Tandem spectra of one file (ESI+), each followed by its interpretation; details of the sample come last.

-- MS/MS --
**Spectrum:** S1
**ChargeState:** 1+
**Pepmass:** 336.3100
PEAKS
* mz=51.0170 int=24
* mz=56.9014 int=24
* mz=62.9726 int=21
* mz=63.0776 int=23
* mz=71.0859 int=29 "C5H11+"
* mz=89.0600 int=100
* mz=151.0964 int=68 "C6H15O4+"
Annotation: Tentatively Triethylene Glycol Monododecyl Ether, CCCCCCCCCCCCOCCOCCOCCO or a related isomer (C18H38O4, [M+NH4]+). Retention time: 6.1 min. CE 30.
Candidates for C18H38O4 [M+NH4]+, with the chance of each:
  31% Triethylene Glycol Monododecyl Ether, CCCCCCCCCCCCOCCOCCOCCO
  69% not listed

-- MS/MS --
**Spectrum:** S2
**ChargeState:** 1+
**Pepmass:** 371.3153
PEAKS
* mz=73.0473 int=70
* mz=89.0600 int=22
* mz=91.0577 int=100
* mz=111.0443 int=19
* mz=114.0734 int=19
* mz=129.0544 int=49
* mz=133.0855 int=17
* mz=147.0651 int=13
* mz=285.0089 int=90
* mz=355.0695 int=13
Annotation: Tentative composition C22H43O4+. This spectrum alone may not be enough to confirm it. Much of the strong signal is not assigned to this ion. The spectrum may be mixed. Retention time: 6.1 min. CE 30.

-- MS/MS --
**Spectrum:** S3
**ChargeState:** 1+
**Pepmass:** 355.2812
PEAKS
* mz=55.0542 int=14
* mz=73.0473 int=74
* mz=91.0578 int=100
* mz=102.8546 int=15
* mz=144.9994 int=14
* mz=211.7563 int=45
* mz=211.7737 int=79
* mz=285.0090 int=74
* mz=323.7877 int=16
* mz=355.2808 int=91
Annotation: Composition C19H40NaO4+; not identified further. This ion alone may not settle the call. Much of the strong signal is not assigned to this ion. Retention time: 6.1 min. CE 30.

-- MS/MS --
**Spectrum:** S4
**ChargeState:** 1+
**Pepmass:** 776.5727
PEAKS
* mz=74.0969 int=13
* mz=87.0443 int=17 "C4H7O2+"
* mz=89.0601 int=95 "C4H9O2+"
* mz=133.0859 int=42 "C6H13O3+"
* mz=182.8081 int=10
* mz=211.1572 int=100
* mz=243.1347 int=11
* mz=313.6592 int=9
* mz=355.0697 int=13
* mz=603.6125 int=10
Annotation: Tentative composition C38H82NO14+. This spectrum alone may not be enough to confirm it. Retention time: 6.1 min. CE 30.

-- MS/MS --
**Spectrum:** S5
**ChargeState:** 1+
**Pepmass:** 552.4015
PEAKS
* mz=86.0969 int=17 "C5H12N+"
* mz=104.1072 int=70 "C5H14NO+"
* mz=161.8822 int=7
* mz=184.0730 int=100 "C5H15NO4P+"
* mz=210.8422 int=51
* mz=210.8545 int=22
* mz=223.0629 int=11
* mz=299.0613 int=11
* mz=474.5759 int=7
* mz=534.3917 int=7 "C28H57NO6P+ (loss of H2O)"
Annotation: C28H59NO7P+; most likely C28H58NO7P as [M+H]+. No structure assigned. Class: Glycerophospholipids. The spectrum may be mixed. Retention time: 6.1 min. CE 30.

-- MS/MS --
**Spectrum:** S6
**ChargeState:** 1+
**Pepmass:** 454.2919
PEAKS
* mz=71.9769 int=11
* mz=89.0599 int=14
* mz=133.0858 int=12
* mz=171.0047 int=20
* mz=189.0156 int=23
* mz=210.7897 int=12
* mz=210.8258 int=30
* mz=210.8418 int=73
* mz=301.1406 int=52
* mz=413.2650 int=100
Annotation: Fragments with one fitting formula: 133.0858 C6H13O3+, 89.0599 C4H9O2+. Retention time: 6.1 min. CE 30.

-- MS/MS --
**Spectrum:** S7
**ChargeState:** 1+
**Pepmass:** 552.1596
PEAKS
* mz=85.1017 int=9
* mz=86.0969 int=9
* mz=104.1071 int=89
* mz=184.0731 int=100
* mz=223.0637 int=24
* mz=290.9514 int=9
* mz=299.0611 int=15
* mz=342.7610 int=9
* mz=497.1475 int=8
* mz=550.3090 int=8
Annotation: Candidate ion formulas, none certain: C23H32NNaO11P+, score 0.47. Fragments with one fitting formula: 104.1071 C5H14NO+, 86.0969 C5H12N+, 85.1017 C6H13+. Possible markers: 104.1071 (choline). Retention time: 6.1 min. CE 30.

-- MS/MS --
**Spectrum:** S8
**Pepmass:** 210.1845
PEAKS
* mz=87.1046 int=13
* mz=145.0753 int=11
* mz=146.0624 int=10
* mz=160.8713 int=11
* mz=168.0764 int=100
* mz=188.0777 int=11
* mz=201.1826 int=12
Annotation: Composition C13H24NO+; not identified further. May be an in-source fragment. Much of the strong signal is not assigned to this ion. The spectrum may be mixed. Retention time: 6.2 min. CE 30.

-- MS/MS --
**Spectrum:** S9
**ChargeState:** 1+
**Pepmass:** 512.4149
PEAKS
* mz=83.0599 int=5
* mz=87.0443 int=6 "C4H7O2+"
* mz=89.0600 int=100 "C4H9O2+"
* mz=98.8853 int=5
* mz=133.0857 int=73 "C6H13O3+"
* mz=147.0921 int=5
* mz=177.1119 int=9 "C8H17O4+"
* mz=340.7165 int=5
* mz=343.2832 int=5
* mz=416.8445 int=5
Annotation: Tentatively Dodecylheptaglycol, CCCCCCCCCCCCOCCOCCOCCOCCOCCOCCOCCO or a related isomer (C26H54O8, [M+NH4]+). Class: Organooxygen compounds. Retention time: 6.2 min. CE 30.
Candidates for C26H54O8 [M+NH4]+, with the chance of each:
  34% Dodecylheptaglycol, CCCCCCCCCCCCOCCOCCOCCOCCOCCOCCOCCO
  66% not listed

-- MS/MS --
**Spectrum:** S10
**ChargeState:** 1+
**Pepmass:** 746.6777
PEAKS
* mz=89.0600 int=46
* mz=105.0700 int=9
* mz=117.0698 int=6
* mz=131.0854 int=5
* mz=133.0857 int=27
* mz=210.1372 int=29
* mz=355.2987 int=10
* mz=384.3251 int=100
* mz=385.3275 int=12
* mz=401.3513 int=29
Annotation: Fragments with one fitting formula: 133.0857 C6H13O3+, 117.0698 C9H9+, 105.0700 C8H9+, 89.0600 C4H9O2+. Possible markers: 133.0857 (polyethylene glycol unit), 89.0600 (polyethylene glycol unit). Retention time: 6.2 min. CE 30.

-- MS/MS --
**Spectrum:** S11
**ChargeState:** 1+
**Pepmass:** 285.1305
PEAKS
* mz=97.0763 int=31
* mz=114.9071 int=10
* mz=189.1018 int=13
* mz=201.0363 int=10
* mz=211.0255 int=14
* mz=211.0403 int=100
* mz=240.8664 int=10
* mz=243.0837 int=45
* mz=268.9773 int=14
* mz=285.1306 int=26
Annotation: Mass differences fit C3H6 to 243.0837. Retention time: 6.2 min. CE 30.

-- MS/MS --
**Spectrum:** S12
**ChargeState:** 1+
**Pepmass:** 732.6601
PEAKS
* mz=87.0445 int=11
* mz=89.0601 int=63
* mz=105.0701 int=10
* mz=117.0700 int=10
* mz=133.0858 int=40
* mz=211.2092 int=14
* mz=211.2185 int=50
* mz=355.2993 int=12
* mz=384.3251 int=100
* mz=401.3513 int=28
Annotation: Fragments with one fitting formula: 133.0858 C6H13O3+, 117.0700 C9H9+, 105.0701 C8H9+, 89.0601 C4H9O2+, 87.0445 C4H7O2+. Possible markers: 133.0858 (polyethylene glycol unit), 89.0601 (polyethylene glycol unit). The spectrum may be mixed. Retention time: 6.2 min. CE 30.

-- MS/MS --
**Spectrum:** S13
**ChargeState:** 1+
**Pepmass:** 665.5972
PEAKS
* mz=105.0700 int=62 "C8H9+"
* mz=117.0699 int=45 "C9H9+"
* mz=122.0964 int=10 "C8H12N+"
* mz=131.0854 int=54 "C10H11+"
* mz=143.0854 int=10 "C11H11+"
* mz=145.1009 int=23 "C11H13+"
* mz=173.1322 int=9 "C13H17+"
* mz=212.7708 int=11
* mz=355.2987 int=29
* mz=384.3253 int=100
Annotation: Tentative composition C44H77N2O2+. Retention time: 6.2 min. CE 30.
Candidates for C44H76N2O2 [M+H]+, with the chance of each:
  11% CCCCCCCCC=CCCCCCCCC(=O)NCc1cccc(CNC(=O)CCCCCCCC=CCCCCCCCC)c1
  5% CCCCCCCCC=CCCCCCCCC(=O)NCc1ccc(CNC(=O)CCCCCCCC=CCCCCCCCC)cc1
  84% not listed

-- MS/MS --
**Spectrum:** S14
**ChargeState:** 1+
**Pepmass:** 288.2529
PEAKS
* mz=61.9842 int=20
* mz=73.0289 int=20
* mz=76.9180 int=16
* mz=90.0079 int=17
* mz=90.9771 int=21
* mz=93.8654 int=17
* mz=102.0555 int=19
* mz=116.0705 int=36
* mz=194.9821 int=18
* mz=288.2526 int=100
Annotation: Tentative composition C16H34NO3+. Retention time: 6.2 min. CE 30.

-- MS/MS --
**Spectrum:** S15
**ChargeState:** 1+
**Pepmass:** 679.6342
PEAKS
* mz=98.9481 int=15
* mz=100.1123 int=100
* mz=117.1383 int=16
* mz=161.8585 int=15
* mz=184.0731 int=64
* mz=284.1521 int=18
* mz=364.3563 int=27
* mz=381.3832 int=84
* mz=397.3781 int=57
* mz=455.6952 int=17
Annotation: Fragments with one fitting formula: 117.1383 C6H17N2+, 100.1123 C6H14N+. Retention time: 6.2 min. CE 30.

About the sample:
Mass spectrometer: Thermo Q Exactive HF-X Orbitrap
Run type: pooled QC
Method: reversed phase C30, polarity switching
Run details: sample source: Plasma VLDL Fraction; chromatography: Reversed phase; Thermo Accucore C30 (150 x 2.1 mm, 2.6 µm); sec fraction: QC Pool; material: Blood (plasma)
Title: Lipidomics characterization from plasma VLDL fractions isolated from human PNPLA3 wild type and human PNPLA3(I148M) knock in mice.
